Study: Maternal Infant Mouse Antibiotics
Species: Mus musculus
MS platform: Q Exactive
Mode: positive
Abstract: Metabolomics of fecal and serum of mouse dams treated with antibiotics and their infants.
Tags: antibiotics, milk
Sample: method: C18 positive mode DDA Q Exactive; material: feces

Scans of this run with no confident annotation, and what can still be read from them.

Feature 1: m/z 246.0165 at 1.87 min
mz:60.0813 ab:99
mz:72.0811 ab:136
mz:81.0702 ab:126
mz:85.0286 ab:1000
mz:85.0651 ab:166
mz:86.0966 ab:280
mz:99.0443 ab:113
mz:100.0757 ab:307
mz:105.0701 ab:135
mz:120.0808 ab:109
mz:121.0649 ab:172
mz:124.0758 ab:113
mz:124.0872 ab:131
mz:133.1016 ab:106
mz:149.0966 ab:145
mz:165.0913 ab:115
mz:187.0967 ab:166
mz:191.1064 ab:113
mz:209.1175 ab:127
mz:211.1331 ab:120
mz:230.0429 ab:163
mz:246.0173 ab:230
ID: Fragments with one fitting formula: 99.0443 C5H7O2+, 85.0286 C4H5O2+, 81.0702 C6H9+. Formula: undetermined. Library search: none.

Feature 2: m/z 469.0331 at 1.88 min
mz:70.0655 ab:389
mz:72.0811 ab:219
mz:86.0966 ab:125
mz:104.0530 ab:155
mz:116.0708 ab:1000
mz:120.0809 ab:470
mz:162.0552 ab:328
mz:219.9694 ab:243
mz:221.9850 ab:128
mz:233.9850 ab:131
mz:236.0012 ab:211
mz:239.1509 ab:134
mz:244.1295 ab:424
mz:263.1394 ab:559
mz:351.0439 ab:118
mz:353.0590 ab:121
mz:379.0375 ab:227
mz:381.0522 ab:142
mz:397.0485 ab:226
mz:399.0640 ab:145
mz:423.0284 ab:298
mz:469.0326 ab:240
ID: Neutral losses: CH2O2 to 423.0284. Fragments with one fitting formula: 120.0809 C8H10N+, 116.0708 C5H10NO2+, 86.0966 C5H12N+, 72.0811 C4H10N+, 70.0655 C4H8N+. Formula: undetermined. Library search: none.

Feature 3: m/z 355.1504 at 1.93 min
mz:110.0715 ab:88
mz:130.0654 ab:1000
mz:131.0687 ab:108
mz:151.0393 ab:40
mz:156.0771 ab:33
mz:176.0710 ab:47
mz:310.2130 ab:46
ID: Likely formula C16H19NO7 ([M+NH4]+, ion C16H23N2O7+). (p = 0.81).
Peak assignments: 176.0710 = C10H10NO2+; 130.0654 = C9H8N+
Chance of each structure for C16H19NO7 [M+NH4]+: 1-DL-(Indole-3-acetyl)-myo-inositol, O=C(Cc1c[nH]c2ccccc12)OC1C(O)C(O)C(O)C(O)C1O (0.35); (2,3,4,5,6-pentahydroxycyclohexyl) 2-(1H-indol-2-yl)acetate, O=C(Cc1cc2ccccc2[nH]1)OC1C(O)C(O)C(O)C(O)C1O (0.03); none of these (0.62)

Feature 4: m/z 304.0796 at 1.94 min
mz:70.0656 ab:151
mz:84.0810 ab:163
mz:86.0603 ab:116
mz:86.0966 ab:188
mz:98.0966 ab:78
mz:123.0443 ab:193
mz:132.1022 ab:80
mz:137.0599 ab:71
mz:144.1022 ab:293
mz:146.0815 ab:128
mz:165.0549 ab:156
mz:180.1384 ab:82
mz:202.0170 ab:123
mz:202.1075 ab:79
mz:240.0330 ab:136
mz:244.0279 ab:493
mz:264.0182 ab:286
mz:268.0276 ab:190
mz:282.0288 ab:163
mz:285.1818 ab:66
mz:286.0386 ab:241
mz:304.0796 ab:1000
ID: Tentative composition C13H15NNaO6+. This ion alone may not settle the call.

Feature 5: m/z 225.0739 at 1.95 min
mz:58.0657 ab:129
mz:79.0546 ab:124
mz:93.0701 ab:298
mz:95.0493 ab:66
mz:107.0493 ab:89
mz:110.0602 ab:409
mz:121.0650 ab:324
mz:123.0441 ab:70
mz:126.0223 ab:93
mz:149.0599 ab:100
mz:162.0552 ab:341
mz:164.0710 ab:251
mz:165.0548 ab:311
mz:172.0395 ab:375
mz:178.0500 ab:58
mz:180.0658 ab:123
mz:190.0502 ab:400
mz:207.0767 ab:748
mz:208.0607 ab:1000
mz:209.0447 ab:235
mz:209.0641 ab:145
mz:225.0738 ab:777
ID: Tentative composition C9H14NaO5+. This ion alone may not settle the call. Much of the strong signal is not assigned to this ion.

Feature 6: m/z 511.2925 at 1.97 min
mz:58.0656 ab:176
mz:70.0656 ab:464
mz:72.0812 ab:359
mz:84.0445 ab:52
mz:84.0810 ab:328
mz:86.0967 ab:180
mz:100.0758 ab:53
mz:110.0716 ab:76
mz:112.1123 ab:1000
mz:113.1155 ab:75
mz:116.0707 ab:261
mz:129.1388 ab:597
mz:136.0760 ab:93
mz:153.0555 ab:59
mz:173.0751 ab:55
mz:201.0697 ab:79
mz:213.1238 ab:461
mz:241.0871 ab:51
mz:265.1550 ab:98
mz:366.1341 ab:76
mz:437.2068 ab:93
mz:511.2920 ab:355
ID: Tentative composition C28H39N4O5+. (p = 0.66).
Peak assignments: 511.2920 = C28H39N4O5+ (precursor); 437.2068 = C25H29N2O5+; 366.1341 = C21H20NO5+; 265.1550 = C14H21N2O3+; 241.0871 = C15H13O3+; 213.1238 = C10H17N2O3+; 201.0697 = C16H9+; 153.0555 = C8H9O3+; 136.0760 = C8H10NO+; 129.1388 = C7H17N2+; 116.0707 = C5H10NO2+; 112.1123 = C7H14N+; 110.0716 = C5H8N3+; 100.0758 = C5H10NO+; 86.0967 = C5H12N+; 84.0810 = C5H10N+; 84.0445 = C4H6NO+; 72.0812 = C4H10N+; 70.0656 = C4H8N+; 58.0656 = C3H8N+

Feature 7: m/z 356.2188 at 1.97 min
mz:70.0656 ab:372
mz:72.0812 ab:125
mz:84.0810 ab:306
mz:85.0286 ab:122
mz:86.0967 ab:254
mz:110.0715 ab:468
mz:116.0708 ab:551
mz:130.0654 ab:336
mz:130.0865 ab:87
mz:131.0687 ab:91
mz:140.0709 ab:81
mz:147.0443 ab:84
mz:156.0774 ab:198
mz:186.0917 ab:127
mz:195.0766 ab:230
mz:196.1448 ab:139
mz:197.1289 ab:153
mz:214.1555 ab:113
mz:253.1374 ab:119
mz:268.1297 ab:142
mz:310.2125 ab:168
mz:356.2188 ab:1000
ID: Composition C17H30N3O5+; not identified further. This scan alone may not settle the call. (p = 0.96).
Peak assignments: 356.2188 = C17H30N3O5+ (precursor); 310.2125 = C16H28N3O3+; 268.1297 = C12H18N3O4+; 214.1555 = C10H20N3O2+; 197.1289 = C10H17N2O2+; 196.1448 = C10H18N3O+; 195.0766 = C9H11N2O3+; 186.0917 = C12H12NO+; 156.0774 = C6H10N3O2+; 147.0443 = C9H7O2+; 140.0709 = C7H10NO2+; 130.0865 = C6H12NO2+; 130.0654 = C9H8N+; 116.0708 = C5H10NO2+; 110.0715 = C5H8N3+; 86.0967 = C5H12N+; 85.0286 = C4H5O2+; 84.0810 = C5H10N+; 72.0812 = C4H10N+; 70.0656 = C4H8N+

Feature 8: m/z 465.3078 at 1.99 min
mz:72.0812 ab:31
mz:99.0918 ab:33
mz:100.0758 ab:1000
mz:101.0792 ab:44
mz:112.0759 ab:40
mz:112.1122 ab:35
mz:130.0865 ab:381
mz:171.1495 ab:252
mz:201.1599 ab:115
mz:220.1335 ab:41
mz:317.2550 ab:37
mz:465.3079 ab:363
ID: Likely formula C24H40N4O5 ([M+H]+, ion C24H41N4O5+). (p = 0.75).
Peak assignments: 465.3079 = C24H41N4O5+ (precursor); 220.1335 = C13H18NO2+; 201.1599 = C10H21N2O2+; 171.1495 = C9H19N2O+; 130.0865 = C6H12NO2+; 112.0759 = C6H10NO+; 100.0758 = C5H10NO+
Chance of each structure for C24H40N4O5 [M+H]+: CC(=O)NCCCNCCCCN(CCCNC(=O)C(C)O)C(=O)CCc1ccc(O)cc1 (in silico) (0.11); none of these (0.89)

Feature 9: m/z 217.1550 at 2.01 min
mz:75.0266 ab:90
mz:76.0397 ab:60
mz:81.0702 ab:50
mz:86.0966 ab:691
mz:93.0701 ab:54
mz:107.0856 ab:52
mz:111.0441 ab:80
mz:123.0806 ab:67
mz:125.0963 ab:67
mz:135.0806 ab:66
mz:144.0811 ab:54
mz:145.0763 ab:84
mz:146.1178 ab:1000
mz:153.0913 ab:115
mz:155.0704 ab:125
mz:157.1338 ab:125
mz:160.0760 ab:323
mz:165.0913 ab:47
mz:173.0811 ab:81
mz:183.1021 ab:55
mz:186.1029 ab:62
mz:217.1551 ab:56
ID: Likely formula C10H20N2O3 ([M+H]+, ion C10H21N2O3+). Likely class: Carboxylic acids and derivatives. (p = 0.77).
Peak assignments: 217.1551 = C10H21N2O3+ (precursor); 157.1338 = C8H17N2O+; 153.0913 = C9H13O2+; 146.1178 = C7H16NO2+; 135.0806 = C9H11O+; 125.0963 = C8H13O+; 123.0806 = C8H11O+; 111.0441 = C6H7O2+; 107.0856 = C8H11+; 93.0701 = C7H9+; 86.0966 = C5H12N+; 81.0702 = C6H9+; 76.0397 = C2H6NO2+

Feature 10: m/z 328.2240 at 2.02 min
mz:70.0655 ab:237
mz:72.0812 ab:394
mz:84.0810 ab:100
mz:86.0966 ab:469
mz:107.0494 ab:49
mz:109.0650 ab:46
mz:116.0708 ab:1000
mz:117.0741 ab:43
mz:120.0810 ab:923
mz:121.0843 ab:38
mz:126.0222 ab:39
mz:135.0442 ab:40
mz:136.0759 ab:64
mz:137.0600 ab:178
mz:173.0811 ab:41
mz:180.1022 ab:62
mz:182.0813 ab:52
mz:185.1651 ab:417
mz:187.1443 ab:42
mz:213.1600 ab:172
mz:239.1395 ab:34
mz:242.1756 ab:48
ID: Tentatively Leu-Val-Pro, CC(C)CC(N)C(=O)NC(C(=O)N1CCCC1C(=O)O)C(C)C or a related isomer (C16H29N3O4, [M+H]+). Likely class: Carboxylic acids and derivatives. (p = 0.52).
Peak assignments: 242.1756 = C13H24NO3+; 213.1600 = C11H21N2O2+; 187.1443 = C9H19N2O2+; 185.1651 = C10H21N2O+; 182.0813 = C9H12NO3+; 180.1022 = C10H14NO2+; 173.0811 = C8H13O4+; 137.0600 = C8H9O2+; 136.0759 = C8H10NO+; 135.0442 = C8H7O2+; 120.0810 = C8H10N+; 116.0708 = C5H10NO2+; 109.0650 = C7H9O+; 107.0494 = C7H7O+; 86.0966 = C5H12N+; 84.0810 = C5H10N+; 72.0812 = C4H10N+; 70.0655 = C4H8N+
Chance of each structure for C16H29N3O4 [M+H]+: Val-Ile-Pro, CCC(C)C(NC(=O)C(N)C(C)C)C(=O)N1CCCC1C(=O)O (0.15); Val-Leu-Pro, CC(C)CC(NC(=O)C(N)C(C)C)C(=O)N1CCCC1C(=O)O (0.14); Leu-Val-Pro, CC(C)CC(N)C(=O)NC(C(=O)N1CCCC1C(=O)O)C(C)C (0.08); Ile-Val-Pro, CCC(C)C(N)C(=O)NC(C(=O)N1CCCC1C(=O)O)C(C)C (0.05); none of these (0.58)

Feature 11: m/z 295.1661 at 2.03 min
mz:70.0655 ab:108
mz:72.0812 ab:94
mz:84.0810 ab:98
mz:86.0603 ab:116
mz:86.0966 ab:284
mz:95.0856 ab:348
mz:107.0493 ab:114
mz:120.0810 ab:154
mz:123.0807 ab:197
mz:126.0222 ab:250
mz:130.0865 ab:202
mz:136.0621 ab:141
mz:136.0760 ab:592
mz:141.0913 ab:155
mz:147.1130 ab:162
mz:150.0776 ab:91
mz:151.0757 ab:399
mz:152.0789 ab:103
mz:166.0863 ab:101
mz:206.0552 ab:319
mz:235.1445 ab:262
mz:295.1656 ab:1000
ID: Tentatively H-Tyr-Leu-OH, CC(C)CC(NC(=O)C(N)Cc1ccc(O)cc1)C(=O)O or a related isomer (C15H22N2O4, [M+H]+). This scan alone may not settle the call. (p = 0.70).
Peak assignments: 295.1656 = C15H23N2O4+ (precursor); 235.1445 = C13H19N2O2+; 166.0863 = C9H12NO2+; 151.0757 = C9H11O2+; 147.1130 = C6H15N2O2+; 141.0913 = C8H13O2+; 136.0760 = C8H10NO+; 130.0865 = C6H12NO2+; 123.0807 = C8H11O+; 120.0810 = C8H10N+; 107.0493 = C7H7O+; 95.0856 = C7H11+; 86.0966 = C5H12N+; 86.0603 = C4H8NO+; 84.0810 = C5H10N+; 72.0812 = C4H10N+; 70.0655 = C4H8N+
Chance of each structure for C15H22N2O4 [M+H]+: H-Tyr-Leu-OH, CC(C)CC(NC(=O)C(N)Cc1ccc(O)cc1)C(=O)O (0.29); H-Tyr-Ile-OH, CCC(C)C(NC(=O)C(N)Cc1ccc(O)cc1)C(=O)O (0.07); none of these (0.64)

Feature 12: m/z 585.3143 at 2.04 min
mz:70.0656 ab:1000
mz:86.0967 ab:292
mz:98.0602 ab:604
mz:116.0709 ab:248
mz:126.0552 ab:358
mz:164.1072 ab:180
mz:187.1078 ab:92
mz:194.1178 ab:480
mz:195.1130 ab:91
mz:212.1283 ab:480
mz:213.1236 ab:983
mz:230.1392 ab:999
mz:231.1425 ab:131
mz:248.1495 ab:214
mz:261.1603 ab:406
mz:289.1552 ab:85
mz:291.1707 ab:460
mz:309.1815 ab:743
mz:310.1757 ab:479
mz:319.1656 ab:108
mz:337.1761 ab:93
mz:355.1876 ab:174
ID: Likely formula C27H44N4O10 ([M+H]+, ion C27H45N4O10+). (p = 0.84).
Peak assignments: 355.1876 = C17H27N2O6+; 337.1761 = C17H25N2O5+; 319.1656 = C17H23N2O4+; 310.1757 = C15H24N3O4+; 309.1815 = C16H25N2O4+; 291.1707 = C16H23N2O3+; 289.1552 = C16H21N2O3+; 261.1603 = C15H21N2O2+; 248.1495 = C11H22NO5+; 230.1392 = C11H20NO4+; 213.1236 = C10H17N2O3+; 212.1283 = C11H18NO3+; 195.1130 = C10H15N2O2+; 194.1178 = C11H16NO2+; 187.1078 = C8H15N2O3+; 164.1072 = C10H14NO+; 126.0552 = C6H8NO2+; 116.0709 = C5H10NO2+; 98.0602 = C5H8NO+; 86.0967 = C5H12N+; 70.0656 = C4H8N+
Chance of each structure for C27H44N4O10 [M+H]+: CC(C)CC(NCC(=O)C(O)C(O)C(O)CO)C(=O)N1CCCC1C(=O)N1CCCC1C(=O)N1CCCC1C(=O)O (in silico) (0.11); CCC(C)C(NCC(=O)C(O)C(O)C(O)CO)C(=O)N1CCCC1C(=O)N1CCCC1C(=O)N1CCCC1C(=O)O (in silico) (0.03); none of these (0.86)

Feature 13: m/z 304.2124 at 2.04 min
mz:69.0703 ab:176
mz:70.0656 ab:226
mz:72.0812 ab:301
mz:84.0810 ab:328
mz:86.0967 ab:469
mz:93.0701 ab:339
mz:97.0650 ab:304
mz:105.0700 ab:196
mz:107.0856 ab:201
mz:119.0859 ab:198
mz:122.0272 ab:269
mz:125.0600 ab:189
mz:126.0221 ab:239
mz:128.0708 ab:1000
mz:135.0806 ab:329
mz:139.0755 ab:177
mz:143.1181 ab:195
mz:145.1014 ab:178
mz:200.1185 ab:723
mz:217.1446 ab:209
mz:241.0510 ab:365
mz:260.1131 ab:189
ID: Composition C15H30NO5+; not identified further. This scan alone may not settle the call. (p = 0.90).
Peak assignments: 217.1446 = C11H21O4+; 145.1014 = C11H13+; 139.0755 = C8H11O2+; 135.0806 = C9H11O+; 125.0600 = C7H9O2+; 119.0859 = C9H11+; 107.0856 = C8H11+; 105.0700 = C8H9+; 97.0650 = C6H9O+; 93.0701 = C7H9+; 69.0703 = C5H9+

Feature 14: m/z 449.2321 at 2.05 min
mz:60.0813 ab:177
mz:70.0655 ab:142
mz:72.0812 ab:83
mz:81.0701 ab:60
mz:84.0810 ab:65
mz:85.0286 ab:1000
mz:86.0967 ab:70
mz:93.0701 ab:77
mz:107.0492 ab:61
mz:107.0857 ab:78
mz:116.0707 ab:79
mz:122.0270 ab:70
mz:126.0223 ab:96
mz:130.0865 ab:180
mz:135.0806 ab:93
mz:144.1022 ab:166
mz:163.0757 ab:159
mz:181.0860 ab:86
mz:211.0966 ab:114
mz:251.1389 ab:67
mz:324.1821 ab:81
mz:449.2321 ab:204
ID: Tentative formulas, best first: C20H37N2O7S+, score 0.63. Assuming C20H37N2O7S+: fragments: 251.1389 C13H19N2O3+, 211.0966 C11H15O4+, 181.0860 C10H13O3+, 163.0757 C10H11O2+, 144.1022 C7H14NO2+, 135.0806 C9H11O+, 130.0865 C6H12NO2+, 126.0223 C2H8NO3S+, 122.0270 C3H8NO2S+, 116.0707 C5H10NO2+, 107.0857 C8H11+, 107.0492 C7H7O+, 93.0701 C7H9+, 86.0967 C5H12N+, 85.0286 C4H5O2+, 84.0810 C5H10N+, 81.0701 C6H9+, 72.0812 C4H10N+, 70.0655 C4H8N+, 60.0813 C3H10N+. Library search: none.

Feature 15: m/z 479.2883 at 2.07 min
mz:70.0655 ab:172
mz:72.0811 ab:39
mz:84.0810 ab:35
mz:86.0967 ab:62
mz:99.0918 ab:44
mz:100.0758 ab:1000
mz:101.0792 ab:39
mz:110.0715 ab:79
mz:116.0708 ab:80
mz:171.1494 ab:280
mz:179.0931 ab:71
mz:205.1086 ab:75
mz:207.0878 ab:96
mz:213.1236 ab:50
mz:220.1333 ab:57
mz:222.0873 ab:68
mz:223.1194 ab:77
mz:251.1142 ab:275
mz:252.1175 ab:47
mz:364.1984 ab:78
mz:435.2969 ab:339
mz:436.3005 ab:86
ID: Fragments with one fitting formula: 171.1494 C9H19N2O+, 116.0708 C5H10NO2+, 110.0715 C5H8N3+, 100.0758 C5H10NO+, 86.0967 C5H12N+, 70.0655 C4H8N+. Formula: undetermined. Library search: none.
